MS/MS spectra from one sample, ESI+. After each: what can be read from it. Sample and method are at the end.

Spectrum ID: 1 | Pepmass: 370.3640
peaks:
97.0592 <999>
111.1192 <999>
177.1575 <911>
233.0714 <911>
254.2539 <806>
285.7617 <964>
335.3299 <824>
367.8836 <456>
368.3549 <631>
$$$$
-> Ion formula probably C23H48NO2+. This scan alone may not settle the call. RT 522 s.

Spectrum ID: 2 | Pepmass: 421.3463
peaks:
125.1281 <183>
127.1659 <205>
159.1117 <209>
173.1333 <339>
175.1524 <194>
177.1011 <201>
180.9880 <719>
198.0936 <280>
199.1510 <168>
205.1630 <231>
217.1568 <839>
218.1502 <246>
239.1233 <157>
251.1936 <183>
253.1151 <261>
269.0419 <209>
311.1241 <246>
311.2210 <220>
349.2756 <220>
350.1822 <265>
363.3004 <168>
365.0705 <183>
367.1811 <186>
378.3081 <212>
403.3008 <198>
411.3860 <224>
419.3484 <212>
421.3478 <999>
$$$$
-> Ion formula probably C30H45O+. This scan alone may not settle the call. Much of the strong signal is not assigned to this ion. RT 522 s.

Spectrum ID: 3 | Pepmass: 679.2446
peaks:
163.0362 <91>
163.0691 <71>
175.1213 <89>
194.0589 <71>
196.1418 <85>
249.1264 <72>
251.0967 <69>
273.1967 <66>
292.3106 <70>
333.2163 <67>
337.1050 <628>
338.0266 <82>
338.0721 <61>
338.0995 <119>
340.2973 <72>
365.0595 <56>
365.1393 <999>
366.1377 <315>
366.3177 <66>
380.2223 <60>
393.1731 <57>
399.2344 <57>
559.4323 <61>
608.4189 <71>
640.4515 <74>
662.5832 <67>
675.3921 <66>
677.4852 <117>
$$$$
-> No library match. No formula scored well. RT 525 s.

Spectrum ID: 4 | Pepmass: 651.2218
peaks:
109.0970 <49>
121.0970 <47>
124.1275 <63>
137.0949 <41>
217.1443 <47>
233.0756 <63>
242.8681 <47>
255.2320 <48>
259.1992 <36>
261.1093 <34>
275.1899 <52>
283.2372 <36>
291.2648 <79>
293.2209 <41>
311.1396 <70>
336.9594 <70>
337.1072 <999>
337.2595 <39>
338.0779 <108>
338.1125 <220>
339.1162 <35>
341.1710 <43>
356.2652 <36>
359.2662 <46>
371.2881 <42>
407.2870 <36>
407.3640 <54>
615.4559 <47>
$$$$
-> Ion formula probably C36H36NaO10+. This scan alone may not settle the call. RT 527 s.
Assigned peaks: 341.1710: C19H26NaO4+; 311.1396: C21H20NaO+; 217.1443: C11H21O4+

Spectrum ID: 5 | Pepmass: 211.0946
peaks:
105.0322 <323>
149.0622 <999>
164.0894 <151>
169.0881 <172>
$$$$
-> Ion formula probably C11H15O4+. Much of the strong signal is not assigned to this ion. RT 530 s.

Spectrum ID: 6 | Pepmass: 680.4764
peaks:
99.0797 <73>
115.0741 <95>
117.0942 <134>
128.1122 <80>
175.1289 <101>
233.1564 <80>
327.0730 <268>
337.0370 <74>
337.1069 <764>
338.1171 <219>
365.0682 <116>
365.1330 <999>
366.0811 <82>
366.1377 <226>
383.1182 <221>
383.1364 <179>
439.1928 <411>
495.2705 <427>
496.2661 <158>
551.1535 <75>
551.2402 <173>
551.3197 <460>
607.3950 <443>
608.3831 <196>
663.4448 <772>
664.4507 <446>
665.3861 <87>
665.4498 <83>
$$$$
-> Ion formula probably C42H67NO4P+. RT 532 s.

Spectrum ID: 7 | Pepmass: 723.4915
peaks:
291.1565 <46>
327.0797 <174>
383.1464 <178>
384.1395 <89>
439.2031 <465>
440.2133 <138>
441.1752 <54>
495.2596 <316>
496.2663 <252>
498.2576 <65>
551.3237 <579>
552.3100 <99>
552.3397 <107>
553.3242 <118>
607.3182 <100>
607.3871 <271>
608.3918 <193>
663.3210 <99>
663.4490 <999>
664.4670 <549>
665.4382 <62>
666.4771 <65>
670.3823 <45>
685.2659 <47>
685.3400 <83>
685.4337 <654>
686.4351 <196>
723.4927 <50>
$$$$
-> Ion formula probably C39H73NaO8P+. This ion alone may not settle the call. Much of the strong signal is not assigned to this ion. RT 533 s.

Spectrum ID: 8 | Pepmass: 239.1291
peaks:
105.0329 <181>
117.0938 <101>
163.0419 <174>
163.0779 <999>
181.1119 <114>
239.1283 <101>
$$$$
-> Ion formula C13H19O4+; adduct and structure open. This scan alone may not settle the call. Much of the strong signal is not assigned to this ion. RT 537 s.

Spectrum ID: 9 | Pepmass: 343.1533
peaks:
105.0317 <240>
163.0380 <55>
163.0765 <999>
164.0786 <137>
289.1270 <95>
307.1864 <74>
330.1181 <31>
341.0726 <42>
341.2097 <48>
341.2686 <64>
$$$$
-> Tentatively Di(propylene glycol) dibenzoate, CC(COCC(C)OC(=O)c1ccccc1)OC(=O)c1ccccc1 (C20H22O5, [M+H]+). This scan alone may not settle the call. RT 543 s.
Assigned peaks: 163.0765: C10H11O2+; 163.0380: C9H7O3+
Ranked candidates for C20H22O5 [M+H]+: Di(propylene glycol) dibenzoate, CC(COCC(C)OC(=O)c1ccccc1)OC(=O)c1ccccc1: 0.55; 3-(3-benzoyloxypropoxy)propyl benzoate, O=C(OCCCOCCCOC(=O)c1ccccc1)c1ccccc1: 0.10; 2-(2-benzoyloxypropoxy)propyl benzoate, CC(COC(=O)c1ccccc1)OCC(C)OC(=O)c1ccccc1: 0.06; 3-(2-benzoyloxypropoxy)propyl benzoate, CC(COCCCOC(=O)c1ccccc1)OC(=O)c1ccccc1: 0.03; other: 0.26

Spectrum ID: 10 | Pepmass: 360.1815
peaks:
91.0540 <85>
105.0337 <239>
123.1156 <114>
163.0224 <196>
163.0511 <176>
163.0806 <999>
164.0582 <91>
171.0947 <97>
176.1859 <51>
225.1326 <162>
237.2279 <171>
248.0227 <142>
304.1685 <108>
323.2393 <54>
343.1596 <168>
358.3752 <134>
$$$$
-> Ion formula C20H26NO5+; adduct and structure open. This scan alone may not settle the call. Much of the strong signal is not assigned to this ion. RT 544 s.

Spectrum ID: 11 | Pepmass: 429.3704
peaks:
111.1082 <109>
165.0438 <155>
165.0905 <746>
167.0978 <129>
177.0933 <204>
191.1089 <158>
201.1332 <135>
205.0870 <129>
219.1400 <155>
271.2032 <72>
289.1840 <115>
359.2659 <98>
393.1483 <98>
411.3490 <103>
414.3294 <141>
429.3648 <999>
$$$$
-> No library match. Candidate ion formulas, none certain: C29H49O2+ (33% of fragment height). RT 547 s.

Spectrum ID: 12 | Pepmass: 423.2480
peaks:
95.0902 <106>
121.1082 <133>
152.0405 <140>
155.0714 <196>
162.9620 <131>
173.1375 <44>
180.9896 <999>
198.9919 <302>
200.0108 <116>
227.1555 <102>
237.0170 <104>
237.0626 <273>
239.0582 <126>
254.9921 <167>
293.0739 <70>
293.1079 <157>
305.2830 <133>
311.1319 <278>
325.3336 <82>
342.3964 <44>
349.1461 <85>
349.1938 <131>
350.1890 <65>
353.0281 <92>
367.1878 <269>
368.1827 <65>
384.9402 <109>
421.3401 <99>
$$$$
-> Ion formula probably C20H40O7P+. This scan alone may not settle the call. RT 550 s.

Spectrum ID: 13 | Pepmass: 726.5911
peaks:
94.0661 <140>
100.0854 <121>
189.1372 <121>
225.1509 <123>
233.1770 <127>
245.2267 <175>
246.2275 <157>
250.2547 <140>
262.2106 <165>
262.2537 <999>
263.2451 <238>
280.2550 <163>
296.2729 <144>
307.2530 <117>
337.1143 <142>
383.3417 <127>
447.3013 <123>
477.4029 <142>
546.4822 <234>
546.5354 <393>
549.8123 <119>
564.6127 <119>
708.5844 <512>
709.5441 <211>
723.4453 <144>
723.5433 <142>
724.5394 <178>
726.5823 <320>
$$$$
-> A weak lead: HexCer 36:2;O2, C42H79NO8, [M+H]+. This scan alone may not settle the call. RT 552 s.
Assigned peaks: 726.5823: C42H80NO8+ (precursor); 708.5844: C42H78NO7+ (loss of H2O); 564.6127: C38H78NO+; 262.2537: C18H32N+; 250.2547: C17H32N+; 245.2267: C18H29+; 94.0661: C6H8N+

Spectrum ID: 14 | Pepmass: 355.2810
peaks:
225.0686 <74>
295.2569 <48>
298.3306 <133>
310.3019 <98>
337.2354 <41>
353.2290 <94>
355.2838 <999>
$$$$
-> Ion formula probably C21H39O4+. This scan alone may not settle the call. RT 554 s.

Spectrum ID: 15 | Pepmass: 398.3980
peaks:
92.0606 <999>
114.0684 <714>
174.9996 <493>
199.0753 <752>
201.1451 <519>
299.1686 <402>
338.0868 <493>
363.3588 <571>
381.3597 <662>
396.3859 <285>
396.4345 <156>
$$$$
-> Ion formula probably C25H52NO2+. RT 554 s.

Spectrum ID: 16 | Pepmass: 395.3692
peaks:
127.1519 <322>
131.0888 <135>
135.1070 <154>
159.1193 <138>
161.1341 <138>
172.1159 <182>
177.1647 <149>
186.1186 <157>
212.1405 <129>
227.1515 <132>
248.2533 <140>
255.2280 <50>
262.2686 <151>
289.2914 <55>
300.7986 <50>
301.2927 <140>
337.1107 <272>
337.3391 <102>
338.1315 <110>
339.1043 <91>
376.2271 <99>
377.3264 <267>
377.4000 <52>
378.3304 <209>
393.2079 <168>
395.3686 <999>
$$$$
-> Ion formula probably C29H47+. This scan alone may not settle the call. Much of the strong signal is not assigned to this ion. RT 555 s.

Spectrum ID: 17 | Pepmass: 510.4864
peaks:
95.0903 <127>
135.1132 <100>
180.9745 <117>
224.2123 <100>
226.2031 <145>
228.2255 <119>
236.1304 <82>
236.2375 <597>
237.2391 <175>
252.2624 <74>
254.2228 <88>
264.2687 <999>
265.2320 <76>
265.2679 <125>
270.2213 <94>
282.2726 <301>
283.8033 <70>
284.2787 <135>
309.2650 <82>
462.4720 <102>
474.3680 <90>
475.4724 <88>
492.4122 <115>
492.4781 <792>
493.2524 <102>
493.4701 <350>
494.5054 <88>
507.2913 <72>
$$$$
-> C32H64NO3+; most likely C32H63NO3 as [M+H]+. No structure assigned. RT 559 s.
Assigned peaks: 492.4781: C32H62NO2+ (loss of H2O); 462.4720: C31H60NO+ (loss of CH4O2); 264.2687: C18H34N+; 236.2375: C16H30N+

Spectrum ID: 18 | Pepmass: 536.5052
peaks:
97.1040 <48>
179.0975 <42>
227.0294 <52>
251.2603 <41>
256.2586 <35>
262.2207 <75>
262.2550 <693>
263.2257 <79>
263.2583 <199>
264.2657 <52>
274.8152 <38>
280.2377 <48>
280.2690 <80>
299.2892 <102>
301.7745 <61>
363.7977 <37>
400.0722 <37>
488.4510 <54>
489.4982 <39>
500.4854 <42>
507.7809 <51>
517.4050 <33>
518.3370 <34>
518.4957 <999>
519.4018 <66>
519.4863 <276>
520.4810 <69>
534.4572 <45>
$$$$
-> Probably Cer 34:2;O2, C34H65NO3, as [M+H]+. RT 563 s.
Assigned peaks: 518.4957: C34H64NO2+ (loss of H2O); 500.4854: C34H62NO+ (loss of 2 H2O); 488.4510: C32H58NO2+ (loss of C2H8O); 262.2550: C18H32N+

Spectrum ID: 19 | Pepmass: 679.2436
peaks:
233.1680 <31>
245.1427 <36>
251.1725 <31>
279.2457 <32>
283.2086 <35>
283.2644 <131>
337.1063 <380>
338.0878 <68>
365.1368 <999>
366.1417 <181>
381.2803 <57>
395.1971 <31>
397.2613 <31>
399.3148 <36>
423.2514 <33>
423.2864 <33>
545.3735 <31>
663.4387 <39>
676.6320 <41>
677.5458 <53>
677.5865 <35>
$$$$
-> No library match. No formula scored well. RT 567 s.

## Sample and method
Organism or sample type: Homo sapiens
Acquired on: maXis
Study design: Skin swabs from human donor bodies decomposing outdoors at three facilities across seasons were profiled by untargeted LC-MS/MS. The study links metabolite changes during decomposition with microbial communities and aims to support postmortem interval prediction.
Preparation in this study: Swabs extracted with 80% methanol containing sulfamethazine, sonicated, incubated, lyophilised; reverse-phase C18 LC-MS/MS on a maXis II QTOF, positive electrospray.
Extract: 80% methanol
Treatment: decomposition of donor body outdoors
Method: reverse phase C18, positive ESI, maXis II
Clinical group: deceased
Material: skin swab
Title: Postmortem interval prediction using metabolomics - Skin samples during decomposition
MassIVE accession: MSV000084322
